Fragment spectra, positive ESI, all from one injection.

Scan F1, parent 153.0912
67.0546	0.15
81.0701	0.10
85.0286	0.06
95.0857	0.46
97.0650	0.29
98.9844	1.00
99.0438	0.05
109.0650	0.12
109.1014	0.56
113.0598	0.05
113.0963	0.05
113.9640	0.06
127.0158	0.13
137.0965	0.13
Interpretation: The ion is C9H13O2+. Retention time: 3.1 min.
Peak assignments: m/z 113.0598 C6H9O2+ (C3H4 lost) | m/z 109.1014 C8H13+ (CO2 lost) | m/z 109.0650 C7H9O+ (C2H4O lost) | m/z 99.0438 C5H7O2+ (C4H6 lost) | m/z 97.0650 C6H9O+ (C3H4O lost) | m/z 95.0857 C7H11+ (C2H2O2 lost) | m/z 85.0286 C4H5O2+ (C5H8 lost) | m/z 81.0701 C6H9+ (C3H4O2 lost) | m/z 67.0546 C5H7+ (C4H6O2 lost)

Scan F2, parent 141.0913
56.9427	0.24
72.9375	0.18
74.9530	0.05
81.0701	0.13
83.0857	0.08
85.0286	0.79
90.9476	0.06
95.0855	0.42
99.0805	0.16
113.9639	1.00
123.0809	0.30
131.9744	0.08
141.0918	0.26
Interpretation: Likely formula C8H12O2 ([M+H]+, ion C8H13O2+). Retention time: 3.0 min.
Peak assignments: m/z 141.0918 precursor | m/z 99.0805 C6H11O+ (C2H2O lost) | m/z 95.0855 C7H11+ (CH2O2 lost) | m/z 85.0286 C4H5O2+ (C4H8 lost) | m/z 83.0857 C6H11+ (C2H2O2 lost) | m/z 81.0701 C6H9+ (C2H4O2 lost)
Structure candidates for C8H12O2 [M+H]+, most likely first: 0.09 6-methylhept-5-ene-2,4-dione, CC(=O)CC(=O)C=C(C)C | 0.09 Dimedone, CC1(C)CC(=O)CC(=O)C1 | 0.07 2,2,6-trimethyl-3H-pyran-4-one, CC1=CC(=O)CC(C)(C)O1 | 0.75 something else

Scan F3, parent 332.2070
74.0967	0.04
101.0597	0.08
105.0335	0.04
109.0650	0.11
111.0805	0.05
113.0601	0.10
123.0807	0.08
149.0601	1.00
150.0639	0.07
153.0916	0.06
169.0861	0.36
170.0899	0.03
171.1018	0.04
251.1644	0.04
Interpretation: Likely formula C16H26O6 ([M+NH4]+, ion C16H30NO6+). A better scan would help confirm this. Retention time: 2.9 min.
Peak assignments: m/z 251.1644 C15H23O3+ (CH7NO3 lost) | m/z 169.0861 C9H13O3+ | m/z 153.0916 C9H13O2+ | m/z 149.0601 C9H9O2+ | m/z 113.0601 C6H9O2+ | m/z 111.0805 C7H11O+ | m/z 109.0650 C7H9O+ | m/z 105.0335 C7H5O+ | m/z 101.0597 C5H9O2+

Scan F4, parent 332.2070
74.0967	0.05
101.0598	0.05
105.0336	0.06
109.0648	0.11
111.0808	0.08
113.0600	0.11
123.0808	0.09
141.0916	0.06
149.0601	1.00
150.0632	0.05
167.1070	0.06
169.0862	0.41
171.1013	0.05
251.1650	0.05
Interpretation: Likely formula C16H26O6 ([M+NH4]+, ion C16H30NO6+). A better scan would help confirm this. Retention time: 3.0 min.
Peak assignments: m/z 251.1650 C15H23O3+ (CH7NO3 lost) | m/z 171.1013 C9H15O3+ | m/z 169.0862 C9H13O3+ | m/z 167.1070 C10H15O2+ | m/z 149.0601 C9H9O2+ | m/z 141.0916 C8H13O2+ | m/z 113.0600 C6H9O2+ | m/z 111.0808 C7H11O+ | m/z 109.0648 C7H9O+ | m/z 105.0336 C7H5O+ | m/z 101.0598 C5H9O2+

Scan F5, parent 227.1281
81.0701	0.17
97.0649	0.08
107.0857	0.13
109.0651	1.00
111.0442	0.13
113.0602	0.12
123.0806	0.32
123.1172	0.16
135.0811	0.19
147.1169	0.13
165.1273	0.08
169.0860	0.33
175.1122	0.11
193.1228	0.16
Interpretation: Likely formula C12H18O4 ([M+H]+, ion C12H19O4+). Retention time: 3.0 min.
Peak assignments: m/z 169.0860 C9H13O3+ (C3H6O lost) | m/z 165.1273 C11H17O+ (CH2O3 lost) | m/z 147.1169 C11H15+ (CH4O4 lost) | m/z 135.0811 C9H11O+ (C3H8O3 lost) | m/z 123.1172 C9H15+ | m/z 113.0602 C6H9O2+ | m/z 111.0442 C6H7O2+ | m/z 109.0651 C7H9O+ | m/z 107.0857 C8H11+ | m/z 97.0649 C6H9O+ | m/z 81.0701 C6H9+

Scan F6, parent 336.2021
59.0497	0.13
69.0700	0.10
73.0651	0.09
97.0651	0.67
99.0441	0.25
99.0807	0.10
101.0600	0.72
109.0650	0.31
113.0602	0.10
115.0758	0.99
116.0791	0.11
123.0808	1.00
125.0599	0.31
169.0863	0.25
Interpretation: Likely formula C15H26O7 ([M+NH4]+, ion C15H30NO7+). Retention time: 3.0 min.
Peak assignments: m/z 169.0863 C9H13O3+ | m/z 125.0599 C7H9O2+ | m/z 115.0758 C6H11O2+ | m/z 113.0602 C6H9O2+ | m/z 109.0650 C7H9O+ | m/z 101.0600 C5H9O2+ | m/z 99.0807 C6H11O+ | m/z 99.0441 C5H7O2+ | m/z 97.0651 C6H9O+ | m/z 73.0651 C4H9O+ | m/z 69.0700 C5H9+ | m/z 59.0497 C3H7O+

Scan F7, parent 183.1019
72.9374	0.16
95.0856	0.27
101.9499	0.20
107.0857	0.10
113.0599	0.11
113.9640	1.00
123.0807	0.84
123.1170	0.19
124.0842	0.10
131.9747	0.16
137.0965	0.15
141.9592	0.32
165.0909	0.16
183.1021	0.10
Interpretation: Likely formula C10H14O3 ([M+H]+, ion C10H15O3+). Much of the strong signal is not assigned to this ion. Retention time: 3.0 min.

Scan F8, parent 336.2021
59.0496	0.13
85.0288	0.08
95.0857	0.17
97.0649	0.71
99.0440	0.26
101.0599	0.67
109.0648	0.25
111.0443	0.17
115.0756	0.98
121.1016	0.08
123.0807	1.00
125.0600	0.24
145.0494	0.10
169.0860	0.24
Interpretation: Likely formula C15H26O7 ([M+NH4]+, ion C15H30NO7+). Retention time: 2.9 min.
Peak assignments: m/z 169.0860 C9H13O3+ | m/z 145.0494 C6H9O4+ | m/z 125.0600 C7H9O2+ | m/z 121.1016 C9H13+ | m/z 115.0756 C6H11O2+ | m/z 111.0443 C6H7O2+ | m/z 109.0648 C7H9O+ | m/z 101.0599 C5H9O2+ | m/z 99.0440 C5H7O2+ | m/z 97.0649 C6H9O+ | m/z 95.0857 C7H11+ | m/z 85.0288 C4H5O2+ | m/z 59.0496 C3H7O+

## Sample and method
Instrument: Q Exactive
Run type: blank
Method: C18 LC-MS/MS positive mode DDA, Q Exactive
Project: phase 3 300 human teeth samples
Keywords: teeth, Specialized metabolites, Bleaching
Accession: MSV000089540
